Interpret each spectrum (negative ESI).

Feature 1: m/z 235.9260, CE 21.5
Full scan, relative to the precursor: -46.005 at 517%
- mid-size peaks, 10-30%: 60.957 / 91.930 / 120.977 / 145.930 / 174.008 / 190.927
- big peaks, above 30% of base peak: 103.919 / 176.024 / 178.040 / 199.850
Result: Likely inorganic or metal-containing ion. Retention time: 217 s.

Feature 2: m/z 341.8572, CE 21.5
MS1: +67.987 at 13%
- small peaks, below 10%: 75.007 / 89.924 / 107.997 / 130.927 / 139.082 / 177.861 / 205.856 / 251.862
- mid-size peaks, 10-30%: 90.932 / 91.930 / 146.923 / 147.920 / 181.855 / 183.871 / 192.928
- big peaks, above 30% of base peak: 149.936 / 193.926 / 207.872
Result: Likely inorganic or metal-containing ion. Retention time: 217 s.

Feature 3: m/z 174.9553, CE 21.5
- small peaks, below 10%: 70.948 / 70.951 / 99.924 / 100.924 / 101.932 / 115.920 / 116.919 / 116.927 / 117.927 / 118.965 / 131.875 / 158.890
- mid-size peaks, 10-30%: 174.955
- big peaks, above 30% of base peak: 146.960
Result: Likely inorganic or metal-containing ion. Retention time: 218 s.

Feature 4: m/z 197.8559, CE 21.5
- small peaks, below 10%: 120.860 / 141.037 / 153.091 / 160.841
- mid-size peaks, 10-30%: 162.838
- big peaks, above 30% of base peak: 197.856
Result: Likely inorganic or metal-containing ion. Retention time: 219 s.

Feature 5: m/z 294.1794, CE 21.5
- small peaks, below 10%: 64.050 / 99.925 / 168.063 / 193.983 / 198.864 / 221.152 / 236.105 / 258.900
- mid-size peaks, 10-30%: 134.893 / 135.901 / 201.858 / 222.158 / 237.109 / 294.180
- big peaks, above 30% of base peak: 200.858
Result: Ion formula C17H25O4-; adduct and structure open. The selected precursor is its M+1 isotope peak. The spectrum may be mixed. Retention time: 219 s.

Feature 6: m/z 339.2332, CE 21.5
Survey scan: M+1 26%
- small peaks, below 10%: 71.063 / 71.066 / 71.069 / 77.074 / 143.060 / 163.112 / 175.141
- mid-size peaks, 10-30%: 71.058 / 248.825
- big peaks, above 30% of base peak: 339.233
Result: Ion formula probably C23H31O2-. Retention time: 219 s.

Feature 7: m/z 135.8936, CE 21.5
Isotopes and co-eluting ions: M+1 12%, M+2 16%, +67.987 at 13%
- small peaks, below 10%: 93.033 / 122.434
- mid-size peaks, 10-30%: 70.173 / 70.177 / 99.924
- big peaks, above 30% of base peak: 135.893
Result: Likely inorganic or metal-containing ion. This scan alone may not settle the call. Retention time: 220 s.

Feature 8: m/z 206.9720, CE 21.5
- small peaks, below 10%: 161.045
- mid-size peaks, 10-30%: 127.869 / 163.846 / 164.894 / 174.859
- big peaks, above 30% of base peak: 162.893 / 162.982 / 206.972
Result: Likely inorganic or metal-containing ion. Retention time: 221 s.

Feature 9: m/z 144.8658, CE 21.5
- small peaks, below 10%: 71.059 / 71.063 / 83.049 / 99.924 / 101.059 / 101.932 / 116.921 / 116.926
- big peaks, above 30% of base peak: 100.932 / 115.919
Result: Likely inorganic or metal-containing ion. The spectrum may be mixed. Retention time: 221 s.

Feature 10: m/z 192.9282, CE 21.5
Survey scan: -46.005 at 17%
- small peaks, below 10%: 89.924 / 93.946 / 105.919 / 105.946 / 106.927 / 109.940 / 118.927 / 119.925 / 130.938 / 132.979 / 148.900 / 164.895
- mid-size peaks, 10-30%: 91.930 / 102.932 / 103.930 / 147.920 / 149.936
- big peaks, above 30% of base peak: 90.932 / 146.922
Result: Likely inorganic or metal-containing ion. Retention time: 221 s.

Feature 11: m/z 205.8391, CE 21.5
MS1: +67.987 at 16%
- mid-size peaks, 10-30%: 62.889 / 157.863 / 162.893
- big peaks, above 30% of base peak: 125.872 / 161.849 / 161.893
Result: Likely inorganic or metal-containing ion. Retention time: 222 s.

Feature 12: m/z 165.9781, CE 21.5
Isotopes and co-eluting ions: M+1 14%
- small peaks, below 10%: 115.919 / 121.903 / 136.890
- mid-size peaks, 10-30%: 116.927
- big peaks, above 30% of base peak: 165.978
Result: Likely inorganic or metal-containing ion. Retention time: 222 s.

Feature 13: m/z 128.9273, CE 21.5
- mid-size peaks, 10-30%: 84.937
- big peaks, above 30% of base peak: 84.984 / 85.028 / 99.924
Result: Likely inorganic or metal-containing ion. The spectrum may be mixed. Retention time: 222 s.

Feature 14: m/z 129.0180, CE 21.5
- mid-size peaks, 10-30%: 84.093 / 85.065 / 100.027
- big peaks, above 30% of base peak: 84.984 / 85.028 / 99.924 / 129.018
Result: Likely inorganic or metal-containing ion. This scan alone may not settle the call. The spectrum may be mixed. Retention time: 222 s.

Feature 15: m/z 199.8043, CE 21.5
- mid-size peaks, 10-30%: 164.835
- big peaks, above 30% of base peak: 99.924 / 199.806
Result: Likely inorganic or metal-containing ion. This scan alone may not settle the call. The spectrum may be mixed. Retention time: 222 s.

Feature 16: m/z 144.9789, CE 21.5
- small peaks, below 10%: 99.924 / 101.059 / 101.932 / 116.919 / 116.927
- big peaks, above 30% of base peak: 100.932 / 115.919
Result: Likely inorganic or metal-containing ion. The spectrum may be mixed. Retention time: 224 s.

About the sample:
Source: Solanum lycopersicum
Instrument: Thermo Q Exactive Plus Orbitrap
Study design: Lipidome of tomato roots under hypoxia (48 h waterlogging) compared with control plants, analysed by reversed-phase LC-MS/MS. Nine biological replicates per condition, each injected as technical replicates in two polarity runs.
Treatment: control (no waterlogging)
Strain: Moneymaker
Method: C30 reversed phase, negative mode
Extract: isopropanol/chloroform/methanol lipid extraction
Material: roots
Study: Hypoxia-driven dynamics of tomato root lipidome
